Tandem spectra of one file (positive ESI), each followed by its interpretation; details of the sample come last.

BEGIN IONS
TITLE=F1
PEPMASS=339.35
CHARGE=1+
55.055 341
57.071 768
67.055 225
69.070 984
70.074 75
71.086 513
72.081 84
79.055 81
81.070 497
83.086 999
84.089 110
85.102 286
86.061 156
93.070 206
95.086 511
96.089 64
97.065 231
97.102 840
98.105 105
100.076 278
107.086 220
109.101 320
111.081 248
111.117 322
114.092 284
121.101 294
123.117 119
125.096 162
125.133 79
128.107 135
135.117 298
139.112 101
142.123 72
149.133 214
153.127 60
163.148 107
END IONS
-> Low-mass fragments fit 97.102 C7H13+, 95.086 C7H11+, 83.086 C6H11+, 71.086 C5H11+, 69.070 C5H9+. Formula: undetermined. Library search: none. tR 8.4 min.

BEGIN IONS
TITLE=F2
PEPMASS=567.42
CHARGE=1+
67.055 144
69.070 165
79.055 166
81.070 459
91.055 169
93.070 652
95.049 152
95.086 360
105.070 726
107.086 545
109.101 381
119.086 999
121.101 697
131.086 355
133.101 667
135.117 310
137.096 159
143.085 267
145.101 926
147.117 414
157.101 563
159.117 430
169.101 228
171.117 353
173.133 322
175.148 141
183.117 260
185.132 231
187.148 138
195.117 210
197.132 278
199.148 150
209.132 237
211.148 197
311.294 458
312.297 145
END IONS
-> Low-mass fragments fit 157.101 C12H13+, 145.101 C11H13+, 119.086 C9H11+, 105.070 C8H9+, 93.070 C7H9+. Formula: undetermined. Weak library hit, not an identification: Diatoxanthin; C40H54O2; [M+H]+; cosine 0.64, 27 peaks. tR 8.4 min.

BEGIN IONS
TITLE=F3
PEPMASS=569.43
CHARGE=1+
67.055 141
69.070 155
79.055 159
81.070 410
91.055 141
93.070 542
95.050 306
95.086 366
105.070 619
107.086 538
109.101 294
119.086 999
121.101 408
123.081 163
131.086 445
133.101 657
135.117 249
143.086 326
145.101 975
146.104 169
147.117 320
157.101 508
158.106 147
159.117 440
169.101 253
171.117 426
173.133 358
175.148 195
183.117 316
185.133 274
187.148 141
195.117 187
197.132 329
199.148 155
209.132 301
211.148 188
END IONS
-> Low-mass fragments fit 145.101 C11H13+, 119.086 C9H11+, 107.086 C8H11+, 105.070 C8H9+, 93.070 C7H9+. Formula: undetermined. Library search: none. tR 8.4 min.

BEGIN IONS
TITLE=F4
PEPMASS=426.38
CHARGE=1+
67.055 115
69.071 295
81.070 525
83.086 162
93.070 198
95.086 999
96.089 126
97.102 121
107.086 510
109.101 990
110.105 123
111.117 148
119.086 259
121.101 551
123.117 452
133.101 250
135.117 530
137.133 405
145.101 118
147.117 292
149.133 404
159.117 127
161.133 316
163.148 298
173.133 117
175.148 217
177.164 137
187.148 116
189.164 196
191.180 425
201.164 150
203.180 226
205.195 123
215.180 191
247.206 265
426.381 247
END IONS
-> Low-mass fragments fit 137.133 C10H17+, 109.101 C8H13+, 107.086 C8H11+, 95.086 C7H11+, 81.070 C6H9+. Formula: undetermined. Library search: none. tR 8.4 min.

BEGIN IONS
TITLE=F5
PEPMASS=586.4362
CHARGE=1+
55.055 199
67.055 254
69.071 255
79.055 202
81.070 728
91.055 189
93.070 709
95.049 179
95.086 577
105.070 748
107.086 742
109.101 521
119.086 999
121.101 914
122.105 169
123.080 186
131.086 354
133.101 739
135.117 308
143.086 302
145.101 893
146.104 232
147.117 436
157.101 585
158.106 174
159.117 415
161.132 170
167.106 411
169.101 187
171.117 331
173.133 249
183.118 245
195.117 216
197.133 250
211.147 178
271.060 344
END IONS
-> Low-mass fragments fit 145.101 C11H13+, 119.086 C9H11+, 107.086 C8H11+, 105.070 C8H9+, 81.070 C6H9+. Formula: undetermined. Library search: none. tR 8.4 min.

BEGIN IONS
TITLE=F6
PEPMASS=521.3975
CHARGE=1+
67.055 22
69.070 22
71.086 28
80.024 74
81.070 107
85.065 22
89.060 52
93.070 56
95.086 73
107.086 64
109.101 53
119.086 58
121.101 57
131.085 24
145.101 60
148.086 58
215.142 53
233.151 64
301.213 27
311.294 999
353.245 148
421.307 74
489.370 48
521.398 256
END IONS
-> Low-mass fragments fit 145.101 C11H13+, 107.086 C8H11+, 95.086 C7H11+, 81.070 C6H9+, 80.024 C3H2N3+. Formula: undetermined. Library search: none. tR 8.4 min.

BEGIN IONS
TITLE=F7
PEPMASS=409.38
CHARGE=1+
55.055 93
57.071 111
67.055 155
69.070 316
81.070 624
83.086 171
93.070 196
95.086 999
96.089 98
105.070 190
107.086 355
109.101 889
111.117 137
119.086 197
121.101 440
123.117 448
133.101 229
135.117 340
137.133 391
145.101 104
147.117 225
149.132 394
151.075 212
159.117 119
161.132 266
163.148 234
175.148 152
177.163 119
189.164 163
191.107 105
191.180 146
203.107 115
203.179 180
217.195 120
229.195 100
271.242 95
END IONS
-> Low-mass fragments fit 149.132 C11H17+, 137.133 C10H17+, 109.101 C8H13+, 95.086 C7H11+, 81.070 C6H9+. Formula: undetermined. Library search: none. tR 8.5 min.

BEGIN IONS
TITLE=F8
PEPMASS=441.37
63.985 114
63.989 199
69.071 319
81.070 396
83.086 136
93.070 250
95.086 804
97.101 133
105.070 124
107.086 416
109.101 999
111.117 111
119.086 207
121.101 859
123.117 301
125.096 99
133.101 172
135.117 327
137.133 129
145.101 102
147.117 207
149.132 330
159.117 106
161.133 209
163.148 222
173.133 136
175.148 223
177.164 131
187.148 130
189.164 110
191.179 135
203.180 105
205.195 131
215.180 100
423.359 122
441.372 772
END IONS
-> Low-mass fragments fit 149.132 C11H17+, 109.101 C8H13+, 107.086 C8H11+, 95.086 C7H11+, 81.070 C6H9+. Formula: undetermined. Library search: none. tR 8.5 min.

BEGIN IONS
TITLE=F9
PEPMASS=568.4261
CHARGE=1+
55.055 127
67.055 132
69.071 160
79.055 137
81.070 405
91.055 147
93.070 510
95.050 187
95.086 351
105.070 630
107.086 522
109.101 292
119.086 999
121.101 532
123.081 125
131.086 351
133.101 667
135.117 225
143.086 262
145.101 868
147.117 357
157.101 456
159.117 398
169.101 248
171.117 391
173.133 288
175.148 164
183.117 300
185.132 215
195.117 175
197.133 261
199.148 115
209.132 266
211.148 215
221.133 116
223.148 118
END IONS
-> Low-mass fragments fit 145.101 C11H13+, 119.086 C9H11+, 107.086 C8H11+, 105.070 C8H9+, 93.070 C7H9+. Formula: undetermined. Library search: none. tR 8.5 min.

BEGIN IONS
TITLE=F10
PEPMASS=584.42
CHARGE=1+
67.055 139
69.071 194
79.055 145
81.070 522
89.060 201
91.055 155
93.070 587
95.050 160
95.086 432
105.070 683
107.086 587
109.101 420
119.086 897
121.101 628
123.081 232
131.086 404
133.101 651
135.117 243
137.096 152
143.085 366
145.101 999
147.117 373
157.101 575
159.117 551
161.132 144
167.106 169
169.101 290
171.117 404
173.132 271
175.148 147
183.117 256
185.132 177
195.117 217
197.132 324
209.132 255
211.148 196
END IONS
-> Low-mass fragments fit 145.101 C11H13+, 119.086 C9H11+, 107.086 C8H11+, 105.070 C8H9+, 93.070 C7H9+. Formula: undetermined. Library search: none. tR 8.5 min.

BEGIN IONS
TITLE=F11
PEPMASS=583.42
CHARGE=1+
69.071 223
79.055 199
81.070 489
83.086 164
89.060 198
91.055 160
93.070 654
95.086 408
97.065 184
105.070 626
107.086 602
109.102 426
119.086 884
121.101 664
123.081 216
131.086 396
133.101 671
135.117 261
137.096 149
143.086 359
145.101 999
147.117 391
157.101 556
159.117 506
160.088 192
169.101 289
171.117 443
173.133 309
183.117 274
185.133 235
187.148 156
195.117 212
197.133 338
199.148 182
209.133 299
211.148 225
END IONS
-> Low-mass fragments fit 145.101 C11H13+, 119.086 C9H11+, 107.086 C8H11+, 105.070 C8H9+, 93.070 C7H9+. Formula: undetermined. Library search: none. tR 8.5 min.

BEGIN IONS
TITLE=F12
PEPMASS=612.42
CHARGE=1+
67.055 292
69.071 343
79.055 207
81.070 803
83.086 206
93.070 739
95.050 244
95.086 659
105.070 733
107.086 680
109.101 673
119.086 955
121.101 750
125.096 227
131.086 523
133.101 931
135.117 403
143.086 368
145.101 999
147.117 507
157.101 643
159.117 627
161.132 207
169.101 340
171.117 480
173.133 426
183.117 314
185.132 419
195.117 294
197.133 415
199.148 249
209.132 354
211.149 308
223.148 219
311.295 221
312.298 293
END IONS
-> Low-mass fragments fit 145.101 C11H13+, 119.086 C9H11+, 105.070 C8H9+, 93.070 C7H9+, 81.070 C6H9+. Formula: undetermined. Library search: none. tR 8.5 min.

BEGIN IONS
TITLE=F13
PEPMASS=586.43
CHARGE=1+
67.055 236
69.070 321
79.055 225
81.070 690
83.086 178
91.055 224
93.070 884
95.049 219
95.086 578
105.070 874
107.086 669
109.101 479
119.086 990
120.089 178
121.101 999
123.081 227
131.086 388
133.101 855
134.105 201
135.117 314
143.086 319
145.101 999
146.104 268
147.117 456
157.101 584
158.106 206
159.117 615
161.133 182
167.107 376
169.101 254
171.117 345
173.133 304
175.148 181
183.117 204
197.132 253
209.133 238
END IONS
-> Low-mass fragments fit 145.101 C11H13+, 119.086 C9H11+, 105.070 C8H9+, 93.070 C7H9+, 81.070 C6H9+. Formula: undetermined. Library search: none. tR 8.5 min.

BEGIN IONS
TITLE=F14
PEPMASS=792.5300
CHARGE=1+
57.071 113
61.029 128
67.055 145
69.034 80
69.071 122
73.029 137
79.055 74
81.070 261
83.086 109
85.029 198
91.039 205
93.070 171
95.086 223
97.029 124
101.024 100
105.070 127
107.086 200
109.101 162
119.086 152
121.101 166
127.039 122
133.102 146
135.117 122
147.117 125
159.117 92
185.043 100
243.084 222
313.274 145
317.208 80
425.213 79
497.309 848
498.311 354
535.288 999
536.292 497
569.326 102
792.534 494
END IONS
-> Low-mass fragments fit 107.086 C8H11+, 95.086 C7H11+, 91.039 C3H7O3+, 85.029 C4H5O2+, 81.070 C6H9+. Formula: undetermined. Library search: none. tR 8.5 min.

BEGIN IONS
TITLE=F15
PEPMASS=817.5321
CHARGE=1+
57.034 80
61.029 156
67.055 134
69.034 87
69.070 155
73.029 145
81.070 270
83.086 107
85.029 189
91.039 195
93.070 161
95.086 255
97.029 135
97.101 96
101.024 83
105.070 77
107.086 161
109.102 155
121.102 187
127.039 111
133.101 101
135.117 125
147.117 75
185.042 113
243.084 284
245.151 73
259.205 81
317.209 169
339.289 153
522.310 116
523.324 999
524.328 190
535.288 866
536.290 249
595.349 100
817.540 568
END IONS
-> Low-mass fragments fit 95.086 C7H11+, 93.070 C7H9+, 91.039 C3H7O3+, 85.029 C4H5O2+, 81.070 C6H9+. Formula: undetermined. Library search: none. tR 8.5 min.

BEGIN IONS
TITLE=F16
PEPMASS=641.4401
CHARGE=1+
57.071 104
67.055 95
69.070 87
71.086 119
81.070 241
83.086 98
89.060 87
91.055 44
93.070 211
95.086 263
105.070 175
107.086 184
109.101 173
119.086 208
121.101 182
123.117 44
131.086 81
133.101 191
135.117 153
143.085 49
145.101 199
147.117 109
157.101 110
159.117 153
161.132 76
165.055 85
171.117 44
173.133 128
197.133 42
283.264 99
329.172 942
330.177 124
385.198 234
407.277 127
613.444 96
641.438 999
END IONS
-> Low-mass fragments fit 145.101 C11H13+, 119.086 C9H11+, 95.086 C7H11+, 93.070 C7H9+, 81.070 C6H9+. Formula: undetermined. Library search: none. tR 8.5 min.

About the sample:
Species: Euphorbiaceae
Acquired on: Q-Exactive Plus
Preparation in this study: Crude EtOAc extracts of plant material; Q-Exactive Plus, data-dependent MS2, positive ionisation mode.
Method: Q-Exactive Plus, ddMS2, positive mode
Material: plant crude extract
Setting: New Caledonia
Extract: ethyl acetate
Title: New Caledonian Euphorbiaceae part1
Tags: euphorbiaceae, new-caledonia
Accession: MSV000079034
